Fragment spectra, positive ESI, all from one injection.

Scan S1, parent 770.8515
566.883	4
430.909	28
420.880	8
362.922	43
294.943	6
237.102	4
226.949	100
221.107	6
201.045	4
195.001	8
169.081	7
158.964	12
Reads as salt cluster ion (C11H7O18F6Na10+). This scan alone may not settle the call. Elutes at 13.2 min.

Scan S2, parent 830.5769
813.553	3
447.272	6	C26H39O6+
429.260	19	C26H37O5+
425.309	17
424.304	69	C24H42NO5+
408.280	3
407.277	13	C24H39O5+
391.273	4
390.271	24
389.267	100	C24H37O4+
372.260	12
371.256	40	C24H35O3+
354.250	24
353.246	95
336.238	4
335.237	17
271.169	7	C18H23O2+
245.151	3
[2M+NH4]+ of C24H38O5, probably 3-alpha-7-beta-12-keto, CC(CCC(=O)O)C1CCC2C3C(O)CC4CC(O)CCC4(C)C3CC(=O)C12C. Class: Steroids and steroid derivatives. Another ion of the same compound would help confirm this. Elutes at 5.1 min.

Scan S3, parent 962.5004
962.499	100	precursor
887.466	12
794.396	9
793.396	38
792.392	79
741.400	12
740.397	32
641.329	8
570.291	17
549.272	25
548.269	94
473.237	7
471.222	8
415.230	10
326.168	19
268.164	7	C13H22N3O3+
245.126	7
227.100	9
Likely formula C48H67N9O12 ([M+H]+, ion C48H68N9O12+). Class: Carboxylic acids and derivatives. Elutes at 4.3 min.
Possible structures for C48H67N9O12 [M+H]+ (probability): CC(NC(=O)C(N)C(C)C)C(=O)N1CCCC1C(=O)NC(Cc1ccccc1)C(=O)N1CCCC1C(=O)NC(CCC(=O)O)C(=O)NC(C(=O)NC(Cc1ccccc1)C(=O)NCC(=O)O)C(C)C (in silico), p=0.14; something else, p=0.86

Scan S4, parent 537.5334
535.329	7
309.171	8
299.303	7	C18H39N2O+
291.108	6
283.281	26
282.278	100	C18H36NO+
281.294	28	C18H37N2+
268.087	6
267.121	8
251.125	6
237.103	7
209.116	9
209.075	7
193.080	12
181.078	9
179.102	7
123.080	6	C8H11O+
123.041	26
Likely formula C34H68N2O2 ([M+H]+, ion C34H69N2O2+). This scan alone may not settle the call. Elutes at 10.4 min.
Possible structures for C34H68N2O2 [M+H]+ (probability): N-[2-(hexadecanoylamino)ethyl]hexadecanamide, CCCCCCCCCCCCCCCC(=O)NCCNC(=O)CCCCCCCCCCCCCCC, p=0.25; 2-hexyl-N-[2-(2-hexyldecanoylamino)ethyl]decanamide, CCCCCCCCC(CCCCCC)C(=O)NCCNC(=O)C(CCCCCC)CCCCCCCC, p=0.03; something else, p=0.72

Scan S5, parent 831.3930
831.385	8	precursor
579.240	9
534.227	8
522.264	7
521.259	20
441.259	8
440.249	47
392.193	7
359.201	23
358.196	91
311.138	17
283.143	12
230.155	15
229.154	100	C11H21N2O3+
227.102	23
212.102	23	C9H14N3O3+
199.105	10	C9H15N2O3+
136.074	12	C8H10NO+
Ion formula probably C43H55N6O11+. Elutes at 4.2 min.

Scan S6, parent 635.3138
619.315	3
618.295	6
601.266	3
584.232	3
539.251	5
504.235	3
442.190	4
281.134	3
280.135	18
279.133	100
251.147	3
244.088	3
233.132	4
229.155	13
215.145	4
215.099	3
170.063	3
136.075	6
Formula candidates: C32H47N2O11+ (score 0.44, explains 88%). Elutes at 4.2 min.

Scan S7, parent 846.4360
640.949	5
616.167	6
506.329	5	C25H48NO9+
479.086	5
457.206	7
437.189	60
427.234	7	C33H31+
416.216	25
415.207	80	C24H31O6+
339.142	5	C17H23O7+
281.139	28
251.158	7
237.105	5
184.067	6
135.080	31	C9H11O+
133.063	6	C9H9O+
120.093	5
119.084	100	C9H11+
Ion formula probably C48H64NO12+. Another ion of the same compound would help confirm this. Elutes at 6.1 min.

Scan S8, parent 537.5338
337.117	5
299.303	12	C18H39N2O+
295.150	5
283.276	20
282.275	100	C18H36NO+
281.290	17	C18H37N2+
265.135	6
263.129	6
263.087	6
255.114	6
237.109	5
235.130	6
221.108	6
207.092	8
195.091	5
193.077	7
179.068	5
123.040	14
Likely formula C34H68N2O2 ([M+H]+, ion C34H69N2O2+). This scan alone may not settle the call. Elutes at 10.5 min.
Possible structures for C34H68N2O2 [M+H]+ (probability): N-[2-(hexadecanoylamino)ethyl]hexadecanamide, CCCCCCCCCCCCCCCC(=O)NCCNC(=O)CCCCCCCCCCCCCCC, p=0.25; 2-hexyl-N-[2-(2-hexyldecanoylamino)ethyl]decanamide, CCCCCCCCC(CCCCCC)C(=O)NCCNC(=O)C(CCCCCC)CCCCCCCC, p=0.03; something else, p=0.72

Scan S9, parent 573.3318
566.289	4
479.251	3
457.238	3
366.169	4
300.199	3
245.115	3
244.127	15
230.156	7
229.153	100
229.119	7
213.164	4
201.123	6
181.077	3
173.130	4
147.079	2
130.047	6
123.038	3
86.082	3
Unknown. Elutes at 4.4 min.

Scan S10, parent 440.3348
387.284	9	C25H39O3+ (loss of 2 H2O + NH3)
370.277	32
369.277	100	C25H37O2+ (loss of H9NO3)
337.252	21	C24H33O+
319.237	15
261.182	12
241.192	12	C18H25+
227.177	11	C17H23+
227.143	8	C16H19O+
213.161	18	C16H21+
209.135	8	C9H21O5+
201.163	10	C15H21+
199.147	18	C15H19+
185.131	10	C14H17+
159.115	17	C12H15+
147.114	10	C11H15+
145.100	11	C11H13+
137.094	10	C9H13O+
[M+NH4]+ of C25H42O5; probably Cholic Acid, Methyl Ester, COC(=O)CCC(C)C1CCC2C3C(O)CC4CC(O)CCC4(C)C3CC(O)C12C or a near isomer. Class: Steroids and steroid derivatives. Elutes at 6.2 min.
Possible structures for C25H42O5 [M+NH4]+ (probability): Cholic Acid, Methyl Ester, COC(=O)CCC(C)C1CCC2C3C(O)CC4CC(O)CCC4(C)C3CC(O)C12C, p=0.26; CC(CC(C)C1CCC2C3C(O)CC4CC(O)CCC4(C)C3CC(O)C12C)C(=O)O, p=0.06; COC(=O)CCC(C)C1CC(O)C2C3C(O)CC4CC(O)CCC4(C)C3CCC12C, p=0.03; something else, p=0.65

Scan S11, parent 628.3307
628.325	9	precursor
469.242	13
352.189	13	C22H26NO3+
335.175	20
334.174	39
295.165	16
277.150	45
249.156	77
221.086	13	C6H13N4O5+
217.135	10
193.094	65	C10H13N2O2+
187.141	19	C9H19N2O2+
173.124	10
137.077	9
136.074	100	C8H10NO+
121.081	10
110.069	12	C5H8N3+
86.096	16	C5H12N+
Tentatively CC(C)CC(NC(=O)C(Cc1ccc(O)cc1)NC(=O)CNC(=O)C(CC(C)C)NC(=O)C(N)Cc1ccc(O)cc1)C(=O)O or a related isomer (C32H45N5O8, [M+H]+). Class: Polypeptides. Elutes at 4.0 min.
Possible structures for C32H45N5O8 [M+H]+ (probability): CC(C)CC(NC(=O)C(Cc1ccc(O)cc1)NC(=O)CNC(=O)C(CC(C)C)NC(=O)C(N)Cc1ccc(O)cc1)C(=O)O, p=0.41; CCC(C)C(NC(=O)C(N)Cc1ccc(O)cc1)C(=O)NCC(=O)NC(Cc1ccc(O)cc1)C(=O)NC(CC(C)C)C(=O)O (in silico), p=0.05; something else, p=0.54

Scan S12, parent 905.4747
905.471	44	precursor
660.339	9
659.338	25
590.305	9
589.303	29
588.298	91
563.301	10
562.294	21
534.302	11
491.252	9
415.229	6
345.180	18
344.178	100
318.180	8
316.162	11
245.125	10
227.098	10
217.129	10	C8H17N4O3+
Tentatively CC(NC(=O)C(NC(=O)C(N)Cc1ccccc1)C(C)C)C(=O)N1CCCC1C(=O)NC(Cc1ccccc1)C(=O)N1CCCC1C(=O)NC(CCC(=O)O)C(=O)NC(C(=O)O)C(C)C or a related isomer (C46H64N8O11, [M+H]+). Class: Carboxylic acids and derivatives. Elutes at 4.3 min.
Possible structures for C46H64N8O11 [M+H]+ (probability): CC(NC(=O)C(NC(=O)C(N)Cc1ccccc1)C(C)C)C(=O)N1CCCC1C(=O)NC(Cc1ccccc1)C(=O)N1CCCC1C(=O)NC(CCC(=O)O)C(=O)NC(C(=O)O)C(C)C, p=0.65; something else, p=0.35

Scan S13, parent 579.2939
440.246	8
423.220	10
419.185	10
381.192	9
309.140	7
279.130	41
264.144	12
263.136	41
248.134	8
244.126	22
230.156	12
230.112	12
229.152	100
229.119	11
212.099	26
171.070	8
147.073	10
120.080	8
By mass alone: 120.080 C8H10N+. Elutes at 4.0 min.

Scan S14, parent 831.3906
831.388	8	precursor
522.256	7
521.258	23
474.201	5
360.199	4
359.197	22
358.194	100
340.184	5
312.137	4
311.136	22	C18H19N2O3+
284.146	3
283.141	15
261.131	6
243.128	7	C6H19N4O6+
229.154	5	C11H21N2O3+
227.099	29
199.104	6
136.074	13	C8H10NO+
Tentatively CC(C)CC(NC(=O)C(CCC(=O)O)NC(=O)C1CCCN1C(=O)C(Cc1ccc(O)cc1)NC(=O)C(Cc1ccccc1)NC(=O)C(N)Cc1ccc(O)cc1)C(=O)O or a related isomer (C43H54N6O11, [M+H]+). Class: Polypeptides. Elutes at 4.2 min.
Possible structures for C43H54N6O11 [M+H]+ (probability): CC(C)CC(NC(=O)C(CCC(=O)O)NC(=O)C1CCCN1C(=O)C(Cc1ccc(O)cc1)NC(=O)C(Cc1ccccc1)NC(=O)C(N)Cc1ccc(O)cc1)C(=O)O, p=0.38; something else, p=0.62

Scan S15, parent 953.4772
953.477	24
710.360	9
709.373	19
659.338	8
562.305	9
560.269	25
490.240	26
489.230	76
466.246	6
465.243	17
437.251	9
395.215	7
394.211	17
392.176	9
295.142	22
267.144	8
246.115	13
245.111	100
Ion formula probably C50H65N8O11+. Elutes at 4.3 min.
Possible structures for C50H64N8O11 [M+H]+ (probability): CC(NC(=O)C(NC(=O)C(Cc1ccccc1)NC(=O)C(N)Cc1ccccc1)C(C)C)C(=O)N1CCCC1C(=O)NC(Cc1ccccc1)C(=O)N1CCCC1C(=O)NC(CCC(=O)O)C(=O)O (in silico), p=0.12; something else, p=0.88

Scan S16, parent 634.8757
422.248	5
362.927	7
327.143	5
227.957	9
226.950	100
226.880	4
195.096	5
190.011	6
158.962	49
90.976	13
Reads as inorganic or metal-containing ion. Elutes at 13.2 min.

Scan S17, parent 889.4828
889.481	34	precursor
661.334	5
628.341	11
627.349	44
507.260	5
399.197	5
385.228	7
384.229	31
383.228	100
360.187	11
292.129	8
286.169	5	C8H24N5O6+
263.137	7
245.125	10
229.152	24
217.131	8	C13H17N2O+
181.097	4	C9H13N2O2+
136.076	4	C8H10NO+
Tentatively CCC(C)C(NC(=O)C1CCCN1C(=O)CNC(=O)C1CCCN1C(=O)C(Cc1ccccc1)NC(=O)C1CCCN1C(=O)C(Cc1ccc(O)cc1)NC(=O)C(N)C(C)C)C(=O)O or a related isomer (C46H64N8O10, [M+H]+). Class: Carboxylic acids and derivatives. Elutes at 4.3 min.
Possible structures for C46H64N8O10 [M+H]+ (probability): CCC(C)C(NC(=O)C1CCCN1C(=O)CNC(=O)C1CCCN1C(=O)C(Cc1ccccc1)NC(=O)C1CCCN1C(=O)C(Cc1ccc(O)cc1)NC(=O)C(N)C(C)C)C(=O)O, p=0.38; something else, p=0.62

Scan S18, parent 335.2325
287.177	9	C22H23+ (loss of C2H8O)
253.149	13
227.142	25	C16H19O+
220.127	9
210.136	14
209.129	100	C16H17+
194.106	24
193.102	14
183.118	30
181.100	16	C14H13+
179.081	11
171.115	10	C13H15+
169.095	10
165.072	9
157.101	17	C12H13+
155.085	16	C12H11+
143.078	12
141.066	14
Ion formula probably C24H31O+. Possibly formed in the source. Elutes at 5.1 min.

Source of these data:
Organism or sample type: Mus musculus
Instrument: maXis
Study design: Fecal cultures were incubated with microbially conjugated bile acids (amino acid conjugates of Gly, Ile, Leu, Phe, Tyr) at three concentrations. Blanks, extraction blanks, no-sample wells and unexposed fecal samples serve as controls.
Preparation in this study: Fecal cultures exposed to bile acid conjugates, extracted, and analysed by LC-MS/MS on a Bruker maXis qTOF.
This injection: dose: 25 uM; treatment: Leu-conjugated bile acid; material: fecal culture; method: LC-MS maXis
Study: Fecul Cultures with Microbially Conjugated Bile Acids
Keywords: Bile acid
